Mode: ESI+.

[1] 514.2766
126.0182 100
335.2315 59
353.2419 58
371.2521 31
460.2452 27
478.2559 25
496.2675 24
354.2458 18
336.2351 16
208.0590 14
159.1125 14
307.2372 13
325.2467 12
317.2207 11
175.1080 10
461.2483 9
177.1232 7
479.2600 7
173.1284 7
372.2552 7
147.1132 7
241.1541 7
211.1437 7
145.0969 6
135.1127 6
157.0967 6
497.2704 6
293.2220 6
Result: Candidate ion formulas, none certain: C24H40N3O9+ (100% of fragment height). Neutral losses: H2O to 496.2675, 2 H2O to 478.2559, 3 H2O to 460.2452. By mass alone: 126.0182 C5H4NO3+. Observed at 4.2 min.

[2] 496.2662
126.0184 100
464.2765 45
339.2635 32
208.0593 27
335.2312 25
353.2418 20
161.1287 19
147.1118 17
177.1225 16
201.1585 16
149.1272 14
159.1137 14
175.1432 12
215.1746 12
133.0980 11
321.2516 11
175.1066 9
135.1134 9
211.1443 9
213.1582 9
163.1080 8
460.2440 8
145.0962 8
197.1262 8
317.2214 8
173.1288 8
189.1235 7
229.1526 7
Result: By mass alone: 149.1272 C6H17N2O2+, 147.1118 C6H15N2O2+, 145.0962 C6H13N2O2+, 126.0184 C5H4NO3+. Observed at 4.2 min.

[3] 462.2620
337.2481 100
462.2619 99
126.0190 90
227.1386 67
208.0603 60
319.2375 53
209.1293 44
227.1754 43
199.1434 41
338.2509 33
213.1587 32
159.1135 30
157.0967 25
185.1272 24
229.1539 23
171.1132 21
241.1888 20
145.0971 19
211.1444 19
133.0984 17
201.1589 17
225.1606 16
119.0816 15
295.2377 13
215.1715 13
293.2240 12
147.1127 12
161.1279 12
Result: By mass alone: 126.0190 C5H4NO3+. Observed at 4.4 min.

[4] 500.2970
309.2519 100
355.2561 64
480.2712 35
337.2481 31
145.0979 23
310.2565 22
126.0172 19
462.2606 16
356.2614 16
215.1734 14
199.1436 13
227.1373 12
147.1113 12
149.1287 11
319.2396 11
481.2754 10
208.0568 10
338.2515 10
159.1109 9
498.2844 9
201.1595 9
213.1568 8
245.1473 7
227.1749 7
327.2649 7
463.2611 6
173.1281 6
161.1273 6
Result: By mass alone: 147.1113 C6H15N2O2+. Observed at 4.6 min.

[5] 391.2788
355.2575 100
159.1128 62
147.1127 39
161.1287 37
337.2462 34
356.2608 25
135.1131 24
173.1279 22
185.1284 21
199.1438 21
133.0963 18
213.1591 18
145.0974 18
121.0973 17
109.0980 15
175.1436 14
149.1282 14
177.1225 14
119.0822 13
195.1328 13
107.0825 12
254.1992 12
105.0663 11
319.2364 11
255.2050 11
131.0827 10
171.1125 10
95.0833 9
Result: Candidate ion formulas, none certain: C19H39N2O6+ (91% of fragment height). The first would be C19H38N2O6 as [M+H]+. Assuming C19H39N2O6+: assigned ions: 355.2575 C19H35N2O4+, 337.2462 C19H33N2O3+, 319.2364 C19H31N2O2+, 255.2050 C14H27N2O2+, 213.1591 C11H21N2O2+, 199.1438 C10H19N2O2+, 195.1328 C7H19N2O4+, 185.1284 C9H17N2O2+, 177.1225 C7H17N2O3+, 175.1436 C8H19N2O2+, 173.1279 C8H17N2O2+, 171.1125 C8H15N2O2+, 161.1287 C7H17N2O2+, 159.1128 C7H15N2O2+, 149.1282 C6H17N2O2+, 147.1127 C6H15N2O2+, 145.0974 C6H13N2O2+, 135.1131 C5H15N2O2+, 133.0963 C5H13N2O2+, 121.0973 C4H13N2O2+, 119.0822 C4H11N2O2+, 107.0825 C3H11N2O2+, 105.0663 C3H9N2O2+. Neutral losses: 2 H2O to 355.2575, 3 H2O to 337.2462. Observed at 4.8 min.

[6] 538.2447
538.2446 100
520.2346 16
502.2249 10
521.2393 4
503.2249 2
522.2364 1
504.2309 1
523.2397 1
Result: Neutral losses: H2O to 520.2346, 2 H2O to 502.2249. Observed at 4.9 min.

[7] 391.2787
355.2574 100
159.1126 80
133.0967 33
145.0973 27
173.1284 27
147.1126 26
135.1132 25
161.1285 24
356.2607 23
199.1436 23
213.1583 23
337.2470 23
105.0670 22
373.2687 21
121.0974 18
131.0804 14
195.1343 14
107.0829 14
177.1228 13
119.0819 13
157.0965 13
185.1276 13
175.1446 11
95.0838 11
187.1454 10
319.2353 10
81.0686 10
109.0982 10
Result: Candidate ion formulas, none certain: C19H39N2O6+ (87% of fragment height). Neutral losses: H2O to 373.2687, 2 H2O to 355.2574, 3 H2O to 337.2470. By mass alone: 131.0804 C5H11N2O2+. Observed at 5.0 min.

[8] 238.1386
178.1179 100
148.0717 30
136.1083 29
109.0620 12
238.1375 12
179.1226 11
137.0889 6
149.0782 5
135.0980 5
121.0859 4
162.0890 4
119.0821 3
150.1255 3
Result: Candidate ion formulas, none certain: C8H20N3O5+ (77% of fragment height). Neutral losses: C2H4O2 to 178.1179. Observed at 5.0 min.

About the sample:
Species: Mus musculus
Mass spectrometer: impact
Method: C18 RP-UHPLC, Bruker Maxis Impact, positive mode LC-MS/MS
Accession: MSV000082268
